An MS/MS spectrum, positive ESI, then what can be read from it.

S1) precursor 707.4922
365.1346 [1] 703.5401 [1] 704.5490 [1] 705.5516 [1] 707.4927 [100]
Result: Ion formula probably C35H72NaO12+. This ion alone may not settle the call. Retention time: 392 s.

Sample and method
Source: Homo sapiens
Acquired on: maXis
This injection: material: feces
Project: Danone fermentation study
